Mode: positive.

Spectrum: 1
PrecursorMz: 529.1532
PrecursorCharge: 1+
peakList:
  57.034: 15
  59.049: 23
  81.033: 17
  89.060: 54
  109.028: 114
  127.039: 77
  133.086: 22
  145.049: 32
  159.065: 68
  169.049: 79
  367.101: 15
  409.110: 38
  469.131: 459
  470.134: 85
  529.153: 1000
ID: Tentatively CC(=O)OCC(COC(C)=O)OC1OC(COC(C)=O)C(OC(C)=O)C(OC(C)=O)C1OC(C)=O or a related isomer (C21H30O14, [M+Na]+). Estimated probability 0.51. tR 5.1 min.
Chance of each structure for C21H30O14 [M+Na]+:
- 0.18 CC(=O)OCC(COC(C)=O)OC1OC(COC(C)=O)C(OC(C)=O)C(OC(C)=O)C1OC(C)=O
- 0.11 CC(=O)OCC(COC1OC(COC(C)=O)C(OC(C)=O)C(OC(C)=O)C1OC(C)=O)OC(C)=O
- 0.10 COC1OC(C(OC(C)=O)C(COC(C)=O)OC(C)=O)C(OC(C)=O)C(OC(C)=O)C1OC(C)=O
- 0.05 Perseitol Heptaacetate, CC(=O)OCC(OC(C)=O)C(OC(C)=O)C(OC(C)=O)C(OC(C)=O)C(COC(C)=O)OC(C)=O
- 0.56 not listed
Peaks:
- 59.049 C3H7O+
- 89.060 C4H9O2+
- 109.028 C6H5O2+
- 127.039 C6H7O3+
- 133.086 C6H13O3+
- 145.049 C6H9O4+
- 159.065 C7H11O4+
- 169.049 C8H9O4+
- 409.110 C17H22NaO10+ (C4H8O4 lost)
- 469.131 C19H26NaO12+ (C2H4O2 lost)
- 529.153 C21H30NaO14+ (precursor)

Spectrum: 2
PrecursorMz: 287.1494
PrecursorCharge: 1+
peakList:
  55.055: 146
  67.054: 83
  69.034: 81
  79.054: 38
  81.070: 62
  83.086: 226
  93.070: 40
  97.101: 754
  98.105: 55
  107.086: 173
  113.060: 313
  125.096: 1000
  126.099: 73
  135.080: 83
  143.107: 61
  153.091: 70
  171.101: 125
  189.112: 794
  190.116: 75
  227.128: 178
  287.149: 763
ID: C14H23O6+; most likely C14H22O6 as [M+H]+. No structure assigned. Estimated probability 0.83. tR 5.1 min.
Peaks:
- 55.055 C4H7+
- 67.054 C5H7+
- 69.034 C4H5O+
- 81.070 C6H9+
- 83.086 C6H11+
- 93.070 C7H9+ (C7H14O6 lost)
- 97.101 C7H13+ (C7H10O6 lost)
- 107.086 C8H11+ (C6H12O6 lost)
- 113.060 C6H9O2+ (C8H14O4 lost)
- 125.096 C8H13O+ (C6H10O5 lost)
- 135.080 C9H11O+ (C5H12O5 lost)
- 143.107 C8H15O2+ (C6H8O4 lost)
- 153.091 C9H13O2+ (C5H10O4 lost)
- 171.101 C9H15O3+ (C5H8O3 lost)
- 189.112 C9H17O4+ (C5H6O2 lost)
- 227.128 C12H19O4+ (C2H4O2 lost)
- 287.149 C14H23O6+ (precursor)

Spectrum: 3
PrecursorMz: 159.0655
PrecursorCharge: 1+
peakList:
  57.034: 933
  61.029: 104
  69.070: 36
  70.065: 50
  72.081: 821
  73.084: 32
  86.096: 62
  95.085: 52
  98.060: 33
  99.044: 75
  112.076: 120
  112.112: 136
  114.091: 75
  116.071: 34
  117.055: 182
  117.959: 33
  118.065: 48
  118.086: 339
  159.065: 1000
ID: The ion is C7H11O4+. May be an in-source fragment. tR 5.2 min.

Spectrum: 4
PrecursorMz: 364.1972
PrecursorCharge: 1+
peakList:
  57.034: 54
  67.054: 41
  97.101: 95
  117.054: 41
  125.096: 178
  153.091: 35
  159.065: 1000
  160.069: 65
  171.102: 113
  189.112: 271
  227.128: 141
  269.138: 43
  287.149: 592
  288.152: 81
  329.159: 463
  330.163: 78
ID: Ion formula probably C16H30NO8+. tR 5.2 min.
Peaks:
- 57.034 C3H5O+
- 67.054 C5H7+
- 97.101 C7H13+
- 117.054 C5H9O3+
- 125.096 C8H13O+
- 159.065 C7H11O4+
- 171.102 C9H15O3+ (C7H15NO5 lost)
- 189.112 C9H17O4+ (C7H13NO4 lost)
- 227.128 C12H19O4+ (C4H11NO4 lost)
- 269.138 C14H21O5+ (C2H9NO3 lost)
- 287.149 C14H23O6+ (C2H7NO2 lost)
- 329.159 C16H25O7+ (H2O + NH3 lost)

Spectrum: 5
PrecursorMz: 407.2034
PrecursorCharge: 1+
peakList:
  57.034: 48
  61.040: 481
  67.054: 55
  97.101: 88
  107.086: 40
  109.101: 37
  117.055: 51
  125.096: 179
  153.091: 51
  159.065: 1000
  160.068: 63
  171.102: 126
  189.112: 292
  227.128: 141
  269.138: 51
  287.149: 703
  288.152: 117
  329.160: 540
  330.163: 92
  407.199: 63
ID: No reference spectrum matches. Formula candidates: C17H31N2O9+ (92% of fragment height). Low-mass fragments fit 171.102 C9H15O3+, 159.065 C7H11O4+, 125.096 C8H13O+, 117.055 C5H9O3+, 97.101 C7H13+, 67.054 C5H7+. tR 5.2 min.

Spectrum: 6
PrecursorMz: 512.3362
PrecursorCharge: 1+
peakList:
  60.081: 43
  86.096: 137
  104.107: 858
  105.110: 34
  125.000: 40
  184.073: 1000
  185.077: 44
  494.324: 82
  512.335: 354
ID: A weak lead: LPC 16:0;O, C24H50NO8P, [M+H]+. Estimated probability 0.99. tR 5.2 min.
Peaks:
- 60.081 C3H10N+
- 86.096 C5H12N+
- 104.107 C5H14NO+
- 125.000 C2H6O4P+
- 184.073 C5H15NO4P+
- 494.324 C24H49NO7P+ (H2O lost)
- 512.335 C24H51NO8P+ (precursor)

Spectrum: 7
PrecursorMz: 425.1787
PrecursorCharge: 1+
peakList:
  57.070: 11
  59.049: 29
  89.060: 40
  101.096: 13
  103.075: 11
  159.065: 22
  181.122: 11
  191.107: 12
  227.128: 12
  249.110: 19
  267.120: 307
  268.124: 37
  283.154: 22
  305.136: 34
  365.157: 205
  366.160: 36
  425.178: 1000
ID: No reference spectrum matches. Formula candidates: C19H30NaO9+ (89% of fragment height). Neutral losses: C2H4O2 to 365.157. Low-mass fragments fit 89.060 C4H9O2+, 59.049 C3H7O+. tR 5.3 min.

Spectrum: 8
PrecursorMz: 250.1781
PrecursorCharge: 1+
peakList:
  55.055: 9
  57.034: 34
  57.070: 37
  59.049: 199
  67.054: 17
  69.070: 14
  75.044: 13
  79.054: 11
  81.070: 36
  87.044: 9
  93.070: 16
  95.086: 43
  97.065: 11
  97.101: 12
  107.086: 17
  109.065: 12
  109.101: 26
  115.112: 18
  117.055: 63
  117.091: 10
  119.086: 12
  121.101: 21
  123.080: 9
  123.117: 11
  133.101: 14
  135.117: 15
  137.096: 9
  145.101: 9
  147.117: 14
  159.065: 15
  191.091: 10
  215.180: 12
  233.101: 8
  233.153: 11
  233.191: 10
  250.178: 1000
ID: Tentatively 13-aminotridec-8-enoic acid, NCCCCC=CCCCCCCC(=O)O or a related isomer (C13H25NO2, [M+Na]+). This ion alone may not settle the call. Estimated probability 0.52. tR 5.3 min.
Peaks:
- 55.055 C4H7+ (C9H18NNaO2 lost)
- 57.034 C3H5O+ (C10H20NNaO lost)
- 57.070 C4H9+ (C9H16NNaO2 lost)
- 59.049 C3H7O+ (C10H18NNaO lost)
- 67.054 C5H7+ (C8H18NNaO2 lost)
- 69.070 C5H9+ (C8H16NNaO2 lost)
- 75.044 C3H7O2+ (C10H18NNa lost)
- 79.054 C6H7+ (C7H18NNaO2 lost)
- 81.070 C6H9+ (C7H16NNaO2 lost)
- 87.044 C4H7O2+ (C9H18NNa lost)
- 93.070 C7H9+ (C6H16NNaO2 lost)
- 95.086 C7H11+ (C6H14NNaO2 lost)
- 97.065 C6H9O+ (C7H16NNaO lost)
- 97.101 C7H13+ (C6H12NNaO2 lost)
- 107.086 C8H11+ (C5H14NNaO2 lost)
- 109.065 C7H9O+ (C6H16NNaO lost)
- 109.101 C8H13+ (C5H12NNaO2 lost)
- 115.112 C7H15O+ (C6H10NNaO lost)
- 117.091 C6H13O2+ (C7H12NNa lost)
- 119.086 C9H11+ (C4H14NNaO2 lost)
- 121.101 C9H13+ (C4H12NNaO2 lost)
- 123.080 C8H11O+ (C5H14NNaO lost)
- 123.117 C9H15+ (C4H10NNaO2 lost)
- 133.101 C10H13+ (C3H12NNaO2 lost)
- 135.117 C10H15+ (C3H10NNaO2 lost)
- 137.096 C9H13O+ (C4H12NNaO lost)
- 145.101 C11H13+ (C2H12NNaO2 lost)
- 147.117 C11H15+ (C2H10NNaO2 lost)
- 250.178 C13H25NNaO2+ (precursor)

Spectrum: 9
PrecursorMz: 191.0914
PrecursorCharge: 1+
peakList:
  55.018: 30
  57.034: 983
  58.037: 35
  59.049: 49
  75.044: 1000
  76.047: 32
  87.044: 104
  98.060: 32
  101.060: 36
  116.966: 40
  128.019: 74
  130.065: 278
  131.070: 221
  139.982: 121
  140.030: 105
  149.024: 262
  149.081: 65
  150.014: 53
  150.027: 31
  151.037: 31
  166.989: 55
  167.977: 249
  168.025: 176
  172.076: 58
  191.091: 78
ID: C8H15O5+; most likely C8H14O5 as [M+H]+. No structure assigned. Estimated probability 0.78. tR 5.4 min.
Peaks:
- 57.034 C3H5O+ (C5H10O4 lost)
- 59.049 C3H7O+ (C5H8O4 lost)
- 75.044 C3H7O2+ (C5H8O3 lost)
- 87.044 C4H7O2+ (C4H8O3 lost)
- 131.070 C6H11O3+ (C2H4O2 lost)
- 149.081 C6H13O4+ (C2H2O lost)
- 191.091 C8H15O5+ (precursor)

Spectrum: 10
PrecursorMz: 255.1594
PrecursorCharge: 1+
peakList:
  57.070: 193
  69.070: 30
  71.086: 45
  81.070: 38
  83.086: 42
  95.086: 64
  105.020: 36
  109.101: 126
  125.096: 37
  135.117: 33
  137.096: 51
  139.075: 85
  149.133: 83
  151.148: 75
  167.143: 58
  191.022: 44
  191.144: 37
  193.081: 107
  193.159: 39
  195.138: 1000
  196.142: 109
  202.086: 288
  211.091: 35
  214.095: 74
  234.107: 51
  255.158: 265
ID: C14H23O4+; most likely C14H22O4 as [M+H]+. No structure assigned. Estimated probability 0.87. tR 5.4 min.
Peaks:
- 57.070 C4H9+ (C10H14O4 lost)
- 71.086 C5H11+ (C9H12O4 lost)
- 83.086 C6H11+ (C8H12O4 lost)
- 95.086 C7H11+ (C7H12O4 lost)
- 109.101 C8H13+ (C6H10O4 lost)
- 137.096 C9H13O+ (C5H10O3 lost)
- 139.075 C8H11O2+ (C6H12O2 lost)
- 149.133 C11H17+ (C3H6O4 lost)
- 151.148 C11H19+ (C3H4O4 lost)
- 167.143 C11H19O+ (C3H4O3 lost)
- 195.138 C12H19O2+ (C2H4O2 lost)
- 255.158 C14H23O4+ (precursor)

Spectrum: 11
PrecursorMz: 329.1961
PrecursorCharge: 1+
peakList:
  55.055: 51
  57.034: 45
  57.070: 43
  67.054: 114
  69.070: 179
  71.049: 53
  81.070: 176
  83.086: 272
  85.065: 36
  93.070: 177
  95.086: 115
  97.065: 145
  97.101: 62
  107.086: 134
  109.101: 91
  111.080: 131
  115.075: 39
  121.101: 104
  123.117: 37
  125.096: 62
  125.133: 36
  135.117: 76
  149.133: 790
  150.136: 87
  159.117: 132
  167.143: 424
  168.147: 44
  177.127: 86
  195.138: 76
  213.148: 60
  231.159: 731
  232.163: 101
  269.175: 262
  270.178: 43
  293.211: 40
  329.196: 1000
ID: Ion formula probably C17H29O6+. Estimated probability 0.88. tR 5.4 min.
Peaks:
- 55.055 C4H7+
- 57.034 C3H5O+
- 57.070 C4H9+
- 67.054 C5H7+
- 69.070 C5H9+
- 71.049 C4H7O+
- 81.070 C6H9+
- 83.086 C6H11+
- 85.065 C5H9O+
- 93.070 C7H9+
- 95.086 C7H11+
- 97.065 C6H9O+
- 97.101 C7H13+
- 107.086 C8H11+
- 109.101 C8H13+
- 111.080 C7H11O+
- 115.075 C6H11O2+
- 121.101 C9H13+
- 123.117 C9H15+
- 125.096 C8H13O+
- 125.133 C9H17+
- 135.117 C10H15+ (C7H14O6 lost)
- 149.133 C11H17+ (C6H12O6 lost)
- 159.117 C12H15+ (C5H14O6 lost)
- 167.143 C11H19O+ (C6H10O5 lost)
- 177.127 C12H17O+ (C5H12O5 lost)
- 195.138 C12H19O2+ (C5H10O4 lost)
- 213.148 C12H21O3+ (C5H8O3 lost)
- 231.159 C12H23O4+ (C5H6O2 lost)
- 269.175 C15H25O4+ (C2H4O2 lost)
- 329.196 C17H29O6+ (precursor)

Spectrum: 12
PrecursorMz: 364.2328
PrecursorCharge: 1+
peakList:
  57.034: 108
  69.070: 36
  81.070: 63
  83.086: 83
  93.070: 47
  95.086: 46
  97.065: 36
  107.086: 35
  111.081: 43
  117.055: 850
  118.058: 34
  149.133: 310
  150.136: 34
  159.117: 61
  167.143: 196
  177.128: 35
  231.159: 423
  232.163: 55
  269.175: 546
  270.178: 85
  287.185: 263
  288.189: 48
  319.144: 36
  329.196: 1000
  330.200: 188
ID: Ion formula probably C17H34NO7+. tR 5.4 min.
Peaks:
- 57.034 C3H5O+
- 81.070 C6H9+
- 83.086 C6H11+
- 93.070 C7H9+
- 95.086 C7H11+
- 111.081 C7H11O+
- 117.055 C5H9O3+
- 149.133 C11H17+
- 159.117 C12H15+
- 167.143 C11H19O+ (C6H15NO6 lost)
- 231.159 C12H23O4+ (C5H11NO3 lost)
- 269.175 C15H25O4+ (C2H9NO3 lost)
- 287.185 C15H27O5+ (C2H7NO2 lost)
- 329.196 C17H29O6+ (H2O + NH3 lost)

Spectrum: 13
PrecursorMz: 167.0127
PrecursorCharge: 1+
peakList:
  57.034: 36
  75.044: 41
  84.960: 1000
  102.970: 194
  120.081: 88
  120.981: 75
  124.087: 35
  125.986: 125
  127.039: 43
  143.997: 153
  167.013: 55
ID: Likely inorganic or metal-containing ion. Estimated probability 0.80. tR 5.5 min.

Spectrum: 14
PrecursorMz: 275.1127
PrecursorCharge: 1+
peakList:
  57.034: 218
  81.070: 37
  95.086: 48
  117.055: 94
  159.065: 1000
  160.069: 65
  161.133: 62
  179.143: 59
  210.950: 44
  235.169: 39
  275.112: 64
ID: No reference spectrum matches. Formula candidates: C12H19O7+ (73% of fragment height). Top candidate: [M+H]+ of C12H18O7. Under C12H19O7+: peaks explained: 159.065 C7H11O4+, 117.055 C5H9O3+, 95.086 C7H11+, 57.034 C3H5O+. tR 5.5 min.

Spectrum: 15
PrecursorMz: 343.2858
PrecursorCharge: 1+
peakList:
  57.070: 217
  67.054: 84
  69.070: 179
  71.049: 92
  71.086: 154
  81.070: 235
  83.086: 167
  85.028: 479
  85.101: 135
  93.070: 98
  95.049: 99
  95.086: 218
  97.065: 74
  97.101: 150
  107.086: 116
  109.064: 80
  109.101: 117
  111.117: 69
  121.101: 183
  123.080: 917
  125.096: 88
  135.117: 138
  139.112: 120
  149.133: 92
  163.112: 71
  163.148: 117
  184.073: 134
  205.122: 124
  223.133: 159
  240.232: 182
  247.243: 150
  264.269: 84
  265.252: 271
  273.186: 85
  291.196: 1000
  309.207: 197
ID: C20H39O4+; most likely C20H38O4 as [M+H]+. No structure assigned. Estimated probability 0.86. tR 5.5 min.
Peaks:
- 57.070 C4H9+
- 67.054 C5H7+
- 69.070 C5H9+
- 71.049 C4H7O+
- 71.086 C5H11+
- 81.070 C6H9+
- 83.086 C6H11+
- 85.028 C4H5O2+
- 85.101 C6H13+
- 93.070 C7H9+
- 95.049 C6H7O+
- 95.086 C7H11+
- 97.065 C6H9O+
- 97.101 C7H13+
- 107.086 C8H11+
- 109.064 C7H9O+
- 109.101 C8H13+
- 111.117 C8H15+
- 121.101 C9H13+
- 123.080 C8H11O+
- 125.096 C8H13O+
- 135.117 C10H15+
- 139.112 C9H15O+
- 149.133 C11H17+ (C9H22O4 lost)
- 163.112 C11H15O+ (C9H24O3 lost)
- 163.148 C12H19+ (C8H20O4 lost)
- 247.243 C18H31+ (C2H8O4 lost)
- 265.252 C18H33O+ (C2H6O3 lost)

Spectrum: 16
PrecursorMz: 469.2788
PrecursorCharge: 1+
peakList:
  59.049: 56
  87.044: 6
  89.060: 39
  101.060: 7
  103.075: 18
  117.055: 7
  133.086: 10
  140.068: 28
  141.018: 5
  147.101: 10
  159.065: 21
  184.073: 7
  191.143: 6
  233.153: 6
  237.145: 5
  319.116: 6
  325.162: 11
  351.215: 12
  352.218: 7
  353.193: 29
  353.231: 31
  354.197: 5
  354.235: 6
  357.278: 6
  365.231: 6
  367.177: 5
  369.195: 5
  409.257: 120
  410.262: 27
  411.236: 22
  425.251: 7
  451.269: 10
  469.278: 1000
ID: C23H42NaO8+; most likely C23H42O8 as [M+Na]+. No structure assigned. Estimated probability 0.87. tR 5.5 min.
Peaks:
- 59.049 C3H7O+
- 87.044 C4H7O2+
- 89.060 C4H9O2+
- 101.060 C5H9O2+
- 103.075 C5H11O2+
- 117.055 C5H9O3+
- 133.086 C6H13O3+
- 141.018 C6H5O4+
- 147.101 C7H15O3+
- 159.065 C7H11O4+
- 191.143 C13H19O+
- 233.153 C15H21O2+
- 237.145 C12H22NaO3+
- 325.162 C15H26NaO6+ (C8H16O2 lost)
- 351.215 C18H32NaO5+ (C5H10O3 lost)
- 353.193 C17H30NaO6+ (C6H12O2 lost)
- 365.231 C19H34NaO5+ (C4H8O3 lost)
- 409.257 C21H38NaO6+ (C2H4O2 lost)
- 411.236 C20H36NaO7+ (C3H6O lost)
- 425.251 C21H38NaO7+ (C2H4O lost)
- 469.278 C23H42NaO8+ (precursor)

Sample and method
Species: Baboon
Mass spectrometer: Q Exactive
Study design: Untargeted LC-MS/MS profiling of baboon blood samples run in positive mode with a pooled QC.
Preparation in this study: Polar C18 column, positive polarity, Q Exactive Plus, data-dependent MS2.
Method: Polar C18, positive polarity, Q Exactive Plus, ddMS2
Material: blood
Study: UTEP Baboon Blood Polar-C18 Positive-Polarity QExactivePlus ddMS2
MassIVE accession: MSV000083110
